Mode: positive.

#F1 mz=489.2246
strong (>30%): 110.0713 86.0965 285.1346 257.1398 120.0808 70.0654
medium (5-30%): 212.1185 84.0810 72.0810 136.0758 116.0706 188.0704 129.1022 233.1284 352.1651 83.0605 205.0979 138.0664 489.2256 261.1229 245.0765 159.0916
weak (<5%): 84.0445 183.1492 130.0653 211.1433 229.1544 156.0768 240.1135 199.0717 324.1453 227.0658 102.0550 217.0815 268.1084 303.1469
Likely formula C26H28N6O4 ([M+H]+, ion C26H29N6O4+). (p = 0.80). Retention 168 s.
Peak assignments: 489.2256 precursor; 352.1651 C20H22N3O3+; 285.1346 C15H17N4O2+; 261.1229 C14H17N2O3+; 257.1398 C14H17N4O+; 233.1284 C13H17N2O2+; 212.1185 C13H14N3+; 211.1433 C11H19N2O2+; 205.0979 C11H13N2O2+; 188.0704 C11H10NO2+; 183.1492 C10H19N2O+; 159.0916 C10H11N2+; 138.0664 C6H8N3O+; 136.0758 C8H10NO+; 130.0653 C9H8N+; 129.1022 C6H13N2O+; 120.0808 C8H10N+; 116.0706 C5H10NO2+; 110.0713 C5H8N3+; 86.0965 C5H12N+; 84.0810 C5H10N+; 84.0445 C4H6NO+; 83.0605 C4H7N2+; 72.0810 C4H10N+; 70.0654 C4H8N+
Candidates for C26H28N6O4 [M+H]+, with the chance of each: NC(Cc1cnc[nH]1)C(=O)NC(Cc1ccccc1)C(=O)NC(Cc1c[nH]c2ccccc12)C(=O)O, p=37%; NC(Cc1ccccc1)C(=O)NC(Cc1cnc[nH]1)C(=O)NC(Cc1c[nH]c2ccccc12)C(=O)O, p=24%; NC(Cc1c[nH]c2ccccc12)C(=O)NC(Cc1cnc[nH]1)C(=O)NC(Cc1ccccc1)C(=O)O, p=3%; NC(Cc1ccccc1)C(=O)NC(Cc1c[nH]c2ccccc12)C(=O)NC(Cc1cnc[nH]1)C(=O)O, p=3%; something else, p=33%

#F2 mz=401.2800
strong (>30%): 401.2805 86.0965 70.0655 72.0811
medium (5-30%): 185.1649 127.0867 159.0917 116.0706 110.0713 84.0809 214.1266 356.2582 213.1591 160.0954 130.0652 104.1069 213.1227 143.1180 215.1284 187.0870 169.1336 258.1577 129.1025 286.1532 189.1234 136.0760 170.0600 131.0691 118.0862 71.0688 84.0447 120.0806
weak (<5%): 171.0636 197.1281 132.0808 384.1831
Candidate ion formulas, none certain: C24H37N2O3+ (score 0.73, explains 84%). The first would be C24H36N2O3 as [M+H]+. Under C24H37N2O3+: fragments: 356.2582 C23H34NO2+, 213.1591 C11H21N2O2+, 213.1227 C10H17N2O3+, 197.1281 C10H17N2O2+, 189.1234 C8H17N2O3+, 187.0870 C11H11N2O+, 185.1649 C10H21N2O+, 170.0600 C11H8NO+, 169.1336 C9H17N2O+, 159.0917 C10H11N2+, 143.1180 C7H15N2O+, 136.0760 C8H10NO+, 132.0808 C9H10N+, 130.0652 C9H8N+, 129.1025 C6H13N2O+, 127.0867 C6H11N2O+, 120.0806 C8H10N+, 118.0862 C5H12NO2+, 116.0706 C5H10NO2+, 104.1069 C5H14NO+, 86.0965 C5H12N+, 84.0809 C5H10N+, 84.0447 C4H6NO+, 72.0811 C4H10N+, 70.0655 C4H8N+. Neutral losses: CH3NO to 356.2582. Retention 175 s.

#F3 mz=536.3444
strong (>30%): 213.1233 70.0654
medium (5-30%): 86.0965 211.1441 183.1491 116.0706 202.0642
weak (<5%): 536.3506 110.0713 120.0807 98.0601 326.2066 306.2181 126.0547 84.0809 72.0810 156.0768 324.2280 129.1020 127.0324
Small ions: 116.0706 C5H10NO2+, 86.0965 C5H12N+, 70.0654 C4H8N+. Often a marker: 70.0654 (proline immonium); isomers are possible. Retention 176 s.

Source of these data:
Source given for the study: environmental samples
MS platform: Q Exactive
Method: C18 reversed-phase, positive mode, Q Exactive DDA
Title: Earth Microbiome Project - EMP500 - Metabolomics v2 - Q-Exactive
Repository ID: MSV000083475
